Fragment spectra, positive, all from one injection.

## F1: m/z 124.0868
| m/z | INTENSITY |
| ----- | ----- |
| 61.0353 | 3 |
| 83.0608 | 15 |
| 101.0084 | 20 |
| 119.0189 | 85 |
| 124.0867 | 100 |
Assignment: Best ion formula, uncertain: C6H10N3+. Possibly formed in the source. Retention 14.4 min.

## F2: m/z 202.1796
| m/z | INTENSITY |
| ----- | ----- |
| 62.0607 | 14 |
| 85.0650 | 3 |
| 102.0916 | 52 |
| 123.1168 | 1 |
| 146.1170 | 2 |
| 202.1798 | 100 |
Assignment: [M+H]+ of C11H23NO2; a weak lead is 4-Hydroxy-1-(2-hydroxyethyl)-2,2,6,6-tetramethylpiperidine, CC1(C)CC(O)CC(C)(C)N1CCO or something close to it. Class: Piperidines. Retention 14.4 min.
Peak assignments: 62.0607 = C2H8NO+ (C9H16O lost); 85.0650 = C5H9O+ (C6H15NO lost); 102.0916 = C5H12NO+ (C6H12O lost); 202.1798 = C11H24NO2+ (precursor)
Chance of each structure for C11H23NO2 [M+H]+: 4-Hydroxy-1-(2-hydroxyethyl)-2,2,6,6-tetramethylpiperidine, CC1(C)CC(O)CC(C)(C)N1CCO, p=39%; 1-(2-hydroxyethyl)-2,2,5,6-tetramethylpiperidin-4-ol, CC1C(O)CC(C)(C)N(CCO)C1C, p=4%; 1-(2-hydroxyethyl)-2,2,5,5-tetramethylpiperidin-4-ol, CC1(C)CN(CCO)C(C)(C)CC1O, p=4%; something else, p=53%

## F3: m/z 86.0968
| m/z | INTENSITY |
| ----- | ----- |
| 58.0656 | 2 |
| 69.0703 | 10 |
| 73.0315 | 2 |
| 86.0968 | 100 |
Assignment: Likely formula C5H11N ([M+H]+, ion C5H12N+). Retention 14.4 min.
Peak assignments: 58.0656 = C3H8N+ (C2H4 lost); 69.0703 = C5H9+ (NH3 lost); 86.0968 = C5H12N+ (precursor)

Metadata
Source: Homo sapiens
MS platform: Q-Exactive HF
Treatment: before mindfulness training (control)
Time: before training
Dataset: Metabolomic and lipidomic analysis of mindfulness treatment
